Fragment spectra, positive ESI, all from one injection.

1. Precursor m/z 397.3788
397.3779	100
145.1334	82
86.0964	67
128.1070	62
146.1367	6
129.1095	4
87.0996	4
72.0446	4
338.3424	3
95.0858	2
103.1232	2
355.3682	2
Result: Ion C24H49N2O2+, likely [M+H]+ of C24H48N2O2; structure open. Confidence 0.93. Retention time: 14.8 min.
Fragment ions: m/z 72.0446 C3H6NO+ | m/z 86.0964 C5H12N+ | m/z 128.1070 C7H14NO+ | m/z 145.1334 C7H17N2O+ | m/z 397.3779 precursor
Candidates for C24H48N2O2 [M+H]+, with the chance of each: 12% CCCCCCCCCCCCCCCCC(=O)NCCCCCNC(C)=O (in silico) | 88% not listed

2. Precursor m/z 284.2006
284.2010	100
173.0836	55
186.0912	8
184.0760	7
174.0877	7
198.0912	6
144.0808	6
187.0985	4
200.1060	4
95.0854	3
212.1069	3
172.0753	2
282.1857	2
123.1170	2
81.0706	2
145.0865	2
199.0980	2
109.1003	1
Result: Tentatively 3-methyl-2-[(E)-non-2-enyl]-1H-quinolin-4-one, CCCCCCC=CCc1[nH]c2ccccc2c(=O)c1C (C19H25NO, [M+H]+). Likely class: Quinolines and derivatives. Confidence 0.62. Retention time: 13.6 min.
Fragment ions: m/z 95.0854 C7H11+ | m/z 144.0808 C10H10N+ | m/z 172.0753 C11H10NO+ | m/z 173.0836 C11H11NO+• | m/z 184.0760 C12H10NO+ | m/z 186.0912 C12H12NO+ (C7H14 lost) | m/z 198.0912 C13H12NO+ (C6H14 lost) | m/z 200.1060 C13H14NO+ (C6H12 lost) | m/z 212.1069 C14H14NO+ (C5H12 lost) | m/z 284.2010 precursor
Candidates for C19H25NO [M+H]+, with the chance of each: 62% 3-methyl-2-[(E)-non-2-enyl]-1H-quinolin-4-one, CCCCCCC=CCc1[nH]c2ccccc2c(=O)c1C | 6% 2-methyl-3-[(Z)-non-2-enyl]-1H-quinolin-4-one, CCCCCCC=CCc1c(C)[nH]c2ccccc2c1=O | 32% not listed

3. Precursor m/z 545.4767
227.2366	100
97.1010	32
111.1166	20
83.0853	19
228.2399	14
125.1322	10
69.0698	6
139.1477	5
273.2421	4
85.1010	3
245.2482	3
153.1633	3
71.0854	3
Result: Tentative composition C32H65O6+. This ion alone may not settle the call. Confidence 0.82. Retention time: 13.9 min.
Fragment ions: m/z 69.0698 C5H9+ | m/z 83.0853 C6H11+ | m/z 97.1010 C7H13+ | m/z 111.1166 C8H15+ | m/z 125.1322 C9H17+ | m/z 139.1477 C10H19+ | m/z 227.2366 C15H31O+ | m/z 273.2421 C16H33O3+

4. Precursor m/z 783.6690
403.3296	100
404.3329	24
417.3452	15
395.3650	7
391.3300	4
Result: Tentative composition C46H88N4NaO4+. This ion alone may not settle the call. Confidence 0.71. Retention time: 13.7 min.

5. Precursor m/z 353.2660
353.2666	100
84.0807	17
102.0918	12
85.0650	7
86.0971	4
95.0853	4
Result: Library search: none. No formula scored well. Low-mass fragments fit 102.0918 C5H12NO+, 95.0853 C7H11+, 86.0971 C5H12N+, 85.0650 C5H9O+, 84.0807 C5H10N+. Retention time: 15.0 min.

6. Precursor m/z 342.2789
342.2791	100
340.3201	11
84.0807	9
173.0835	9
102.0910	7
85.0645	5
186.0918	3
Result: Tentative composition C23H36NO+. Confidence 0.72. Retention time: 15.0 min.
Fragment ions: m/z 84.0807 C5H10N+ | m/z 85.0645 C5H9O+ | m/z 102.0910 C5H12NO+ | m/z 173.0835 C11H11NO+• | m/z 186.0918 C12H12NO+ | m/z 342.2791 precursor

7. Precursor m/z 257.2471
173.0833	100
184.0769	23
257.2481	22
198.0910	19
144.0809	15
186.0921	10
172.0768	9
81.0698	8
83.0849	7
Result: Tentative composition C16H33O2+. Retention time: 14.7 min.

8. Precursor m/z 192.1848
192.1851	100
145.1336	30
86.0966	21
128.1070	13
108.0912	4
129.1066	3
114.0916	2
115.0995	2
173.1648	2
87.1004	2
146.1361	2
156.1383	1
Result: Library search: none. No formula scored well. Retention time: 14.1 min.

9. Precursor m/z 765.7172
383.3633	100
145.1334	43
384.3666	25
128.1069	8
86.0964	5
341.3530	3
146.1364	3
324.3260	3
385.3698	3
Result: Ion C46H93N4O4+, likely [2M+H]+ of C23H46N2O2; structure open. This ion alone may not settle the call. Confidence 0.74. Retention time: 14.1 min.
Fragment ions: m/z 86.0964 C5H12N+ | m/z 128.1069 C7H14NO+ | m/z 145.1334 C7H17N2O+ | m/z 383.3633 C23H47N2O2+

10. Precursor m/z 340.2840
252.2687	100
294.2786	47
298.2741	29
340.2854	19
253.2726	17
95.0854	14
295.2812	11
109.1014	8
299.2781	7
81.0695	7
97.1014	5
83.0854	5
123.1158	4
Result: [M+H]+ of C20H37NO3; a weak lead is 2-acetamidooctadec-9-enoic acid, CCCCCCCCC=CCCCCCCC(NC(C)=O)C(=O)O or something close to it. Likely class: Carboxylic acids and derivatives. Confidence 0.60. Retention time: 13.7 min.
Fragment ions: m/z 81.0695 C6H9+ | m/z 83.0854 C6H11+ | m/z 95.0854 C7H11+ | m/z 97.1014 C7H13+ | m/z 109.1014 C8H13+ | m/z 123.1158 C9H15+ | m/z 252.2687 C17H34N+ (C3H4O3 lost) | m/z 294.2786 C19H36NO+ (CH2O2 lost) | m/z 298.2741 C18H36NO2+ (C2H2O lost) | m/z 340.2854 precursor
Candidates for C20H37NO3 [M+H]+, with the chance of each: 60% 2-acetamidooctadec-9-enoic acid, CCCCCCCCC=CCCCCCCC(NC(C)=O)C(=O)O | 40% not listed

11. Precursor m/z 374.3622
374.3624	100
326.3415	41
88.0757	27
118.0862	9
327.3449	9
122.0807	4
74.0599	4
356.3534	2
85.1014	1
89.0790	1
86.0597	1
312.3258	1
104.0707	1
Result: [M+H]+ of C22H47NO3; a weak lead is N,N-bis(2-hydroxyethyl)octadecan-1-amine oxide, CCCCCCCCCCCCCCCCCC[N+]([O-])(CCO)CCO or something close to it. Likely class: Organonitrogen compounds. Confidence 0.58. Retention time: 13.5 min.
Fragment ions: m/z 74.0599 C3H8NO+ | m/z 88.0757 C4H10NO+ | m/z 118.0862 C5H12NO2+ | m/z 122.0807 C4H12NO3+ | m/z 326.3415 C21H44NO+ (CH4O2 lost) | m/z 356.3534 C22H46NO2+ (H2O lost) | m/z 374.3624 precursor
Candidates for C22H47NO3 [M+H]+, with the chance of each: 58% N,N-bis(2-hydroxyethyl)octadecan-1-amine oxide, CCCCCCCCCCCCCCCCCC[N+]([O-])(CCO)CCO | 42% not listed

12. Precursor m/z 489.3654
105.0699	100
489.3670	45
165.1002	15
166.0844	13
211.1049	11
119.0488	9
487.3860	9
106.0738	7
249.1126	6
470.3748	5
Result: Ion C27H50N2NaO4+, likely [M+Na]+ of C27H50N2O4; structure open. Likely class: Carboxylic acids and derivatives. This ion alone may not settle the call. Confidence 0.84. Retention time: 14.3 min.
Fragment ions: m/z 105.0699 C8H9+ | m/z 119.0488 C8H7O+ | m/z 165.1002 C7H14N2NaO+ | m/z 166.0844 C7H13NNaO2+ | m/z 211.1049 C8H16N2NaO3+ | m/z 249.1126 C14H17O4+ | m/z 489.3670 precursor

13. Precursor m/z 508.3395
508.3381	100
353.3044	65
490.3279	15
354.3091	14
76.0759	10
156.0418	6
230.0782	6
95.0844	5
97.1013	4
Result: Ion C25H51NO7P+, likely [M+H]+ of C25H50NO7P; structure open. Likely class: Glycerophospholipids. Confidence 0.80. Retention time: 12.8 min.
Fragment ions: m/z 76.0759 C3H10NO+ | m/z 97.1013 C7H13+ | m/z 156.0418 C3H11NO4P+ | m/z 230.0782 C6H17NO6P+ | m/z 353.3044 C22H41O3+ | m/z 490.3279 C25H49NO6P+ (H2O lost) | m/z 508.3381 precursor
Candidates for C25H50NO7P [M+H]+, with the chance of each: 15% CCCCCCCCCC=CCCCCCCCC(=O)OCC(O)COP(=O)(O)OCCNC (in silico) | 4% CCCCCCC1CC1CCCCCCCCCC(=O)OCC(O)COP(=O)(O)OCCNC (in silico) | 81% not listed

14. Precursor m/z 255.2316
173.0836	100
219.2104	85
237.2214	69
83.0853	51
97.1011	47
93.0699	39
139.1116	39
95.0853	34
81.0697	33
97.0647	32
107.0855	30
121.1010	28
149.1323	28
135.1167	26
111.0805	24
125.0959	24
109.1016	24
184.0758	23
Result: Ion C16H31O2+, likely [M+H]+ of C16H30O2; structure open. Confidence 0.94. Retention time: 14.6 min.
Fragment ions: m/z 81.0697 C6H9+ | m/z 83.0853 C6H11+ | m/z 93.0699 C7H9+ | m/z 95.0853 C7H11+ | m/z 97.0647 C6H9O+ | m/z 97.1011 C7H13+ | m/z 107.0855 C8H11+ | m/z 109.1016 C8H13+ | m/z 111.0805 C7H11O+ | m/z 121.1010 C9H13+ | m/z 125.0959 C8H13O+ | m/z 135.1167 C10H15+ | m/z 139.1116 C9H15O+ | m/z 219.2104 C16H27+ (2 H2O lost) | m/z 237.2214 C16H29O+ (H2O lost)

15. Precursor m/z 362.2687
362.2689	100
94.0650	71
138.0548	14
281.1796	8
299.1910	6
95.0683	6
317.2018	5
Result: [M+H]+ of C22H35NO3; a weak lead is nonyl 4-(hexanoylamino)benzoate, CCCCCCCCCOC(=O)c1ccc(NC(=O)CCCCC)cc1 or something close to it. Likely class: Benzene and substituted derivatives. Confidence 0.52. Retention time: 15.0 min.
Fragment ions: m/z 94.0650 C6H8N+ | m/z 138.0548 C7H8NO2+ | m/z 362.2689 precursor
Candidates for C22H35NO3 [M+H]+, with the chance of each: 21% 4-(pentadecanoylamino)benzoic acid, CCCCCCCCCCCCCCC(=O)Nc1ccc(C(=O)O)cc1 | 10% nonyl 4-(hexanoylamino)benzoate, CCCCCCCCCOC(=O)c1ccc(NC(=O)CCCCC)cc1 | 5% butyl 4-(undecanoylamino)benzoate, CCCCCCCCCCC(=O)Nc1ccc(C(=O)OCCCC)cc1 | 3% ethyl 4-(tridecanoylamino)benzoate, CCCCCCCCCCCCC(=O)Nc1ccc(C(=O)OCC)cc1 | 3% pentyl 4-(decanoylamino)benzoate, CCCCCCCCCC(=O)Nc1ccc(C(=O)OCCCCC)cc1 | 58% not listed

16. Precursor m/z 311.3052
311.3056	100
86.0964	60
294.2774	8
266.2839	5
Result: Ion C19H39N2O+, likely [M+H]+ of C19H38N2O; structure open. Confidence 0.79. Retention time: 12.9 min.
Fragment ions: m/z 86.0964 C5H12N+ | m/z 266.2839 C18H36N+ (CH3NO lost) | m/z 294.2774 C19H36NO+ (NH3 lost) | m/z 311.3056 precursor

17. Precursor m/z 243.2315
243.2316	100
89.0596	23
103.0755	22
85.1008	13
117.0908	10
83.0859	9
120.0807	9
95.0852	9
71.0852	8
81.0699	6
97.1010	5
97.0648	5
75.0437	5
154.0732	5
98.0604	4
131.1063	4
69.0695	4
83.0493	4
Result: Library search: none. No formula scored well. Low-mass fragments fit 103.0755 C5H11O2+, 97.1010 C7H13+, 89.0596 C4H9O2+, 85.1008 C6H13+, 83.0859 C6H11+, 75.0437 C3H7O2+, 71.0852 C5H11+, 69.0695 C5H9+. Retention time: 15.0 min.

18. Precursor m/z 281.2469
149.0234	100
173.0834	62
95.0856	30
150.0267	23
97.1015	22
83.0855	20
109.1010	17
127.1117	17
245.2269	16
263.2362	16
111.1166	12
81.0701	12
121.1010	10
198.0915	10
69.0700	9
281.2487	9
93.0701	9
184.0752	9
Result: Tentative composition C18H33O2+. The call may need more than this one scan. Much of the strong signal is not assigned to this ion. Retention time: 13.5 min.

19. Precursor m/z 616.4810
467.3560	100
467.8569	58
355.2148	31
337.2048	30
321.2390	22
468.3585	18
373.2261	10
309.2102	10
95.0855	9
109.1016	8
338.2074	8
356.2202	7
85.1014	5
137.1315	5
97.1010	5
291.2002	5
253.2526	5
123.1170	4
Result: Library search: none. No formula scored well. Low-mass fragments fit 137.1315 C10H17+, 109.1016 C8H13+, 95.0855 C7H11+, 85.1014 C6H13+. Retention time: 14.3 min.

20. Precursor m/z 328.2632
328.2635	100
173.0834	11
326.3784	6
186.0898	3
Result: Tentative composition C22H34NO+. Likely class: Quinolines and derivatives. Confidence 0.59. Retention time: 14.1 min.
Fragment ions: m/z 173.0834 C11H11NO+• | m/z 328.2635 precursor
Candidates for C22H33NO [M+H]+, with the chance of each: 28% 2-dodecyl-1-methylquinolin-4-one, CCCCCCCCCCCCc1cc(=O)c2ccccc2n1C | 5% CCCCCCCCCCCCc1cc(OC)c2ccccc2n1 | 67% not listed

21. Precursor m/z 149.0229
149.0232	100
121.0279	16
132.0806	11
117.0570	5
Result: Composition C8H5O3+; not identified further. Retention time: 13.5 min.

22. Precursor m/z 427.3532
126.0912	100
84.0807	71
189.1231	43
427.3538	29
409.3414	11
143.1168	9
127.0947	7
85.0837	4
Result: [M+H]+ of C24H46N2O4; a weak lead is 2-acetamido-6-(hexadecanoylamino)hexanoic acid, CCCCCCCCCCCCCCCC(=O)NCCCCC(NC(C)=O)C(=O)O or something close to it. Likely class: Carboxylic acids and derivatives. Confidence 0.52. Retention time: 13.1 min.
Fragment ions: m/z 84.0807 C5H10N+ | m/z 126.0912 C7H12NO+ | m/z 143.1168 C7H15N2O+ | m/z 189.1231 C8H17N2O3+ | m/z 409.3414 C24H45N2O3+ (H2O lost) | m/z 427.3538 precursor
Candidates for C24H46N2O4 [M+H]+, with the chance of each: 28% 6-acetamido-2-(hexadecanoylamino)hexanoic acid, CCCCCCCCCCCCCCCC(=O)NC(CCCCNC(C)=O)C(=O)O | 25% 2-acetamido-6-(hexadecanoylamino)hexanoic acid, CCCCCCCCCCCCCCCC(=O)NCCCCC(NC(C)=O)C(=O)O | 47% not listed

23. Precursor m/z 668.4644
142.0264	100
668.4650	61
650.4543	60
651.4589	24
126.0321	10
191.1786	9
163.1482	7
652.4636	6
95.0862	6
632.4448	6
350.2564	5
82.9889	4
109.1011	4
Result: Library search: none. Candidate ion formulas, none certain: C37H67NO7P+ (score 0.67, explains 95%); C39H67KNO5+ (score 0.28, explains 95%). If right, neutral C37H66NO7P, [M+H]+. Assuming C37H67NO7P+: assigned ions: 650.4543 C37H65NO6P+, 632.4448 C37H63NO5P+, 191.1786 C14H23+, 163.1482 C12H19+, 142.0264 C2H9NO4P+, 126.0321 C2H9NO3P+, 95.0862 C7H11+, 82.9889 H4O3P+. Losses from the precursor: H2O to 650.4543. Retention time: 14.7 min.

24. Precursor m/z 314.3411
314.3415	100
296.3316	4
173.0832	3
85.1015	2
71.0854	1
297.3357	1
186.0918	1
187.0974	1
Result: Ion C20H44NO+, likely [M+H]+ of C20H43NO; structure open. Confidence 0.87. Retention time: 13.6 min.
Fragment ions: m/z 71.0854 C5H11+ | m/z 85.1015 C6H13+ | m/z 296.3316 C20H42N+ (H2O lost) | m/z 314.3415 precursor

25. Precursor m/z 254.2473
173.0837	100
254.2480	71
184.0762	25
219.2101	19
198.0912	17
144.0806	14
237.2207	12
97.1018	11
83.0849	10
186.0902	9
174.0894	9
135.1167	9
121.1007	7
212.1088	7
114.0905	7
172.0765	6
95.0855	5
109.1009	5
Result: Composition C16H32NO+; not identified further. This scan alone may not settle the call. Much of the strong signal is not assigned to this ion. Retention time: 13.2 min.

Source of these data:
Organism: Burkholderia
Instrument: impact
Sample: time: 48 h; medium: LB; extract: ethyl acetate
Project: Burkholderia trimethoprim LB
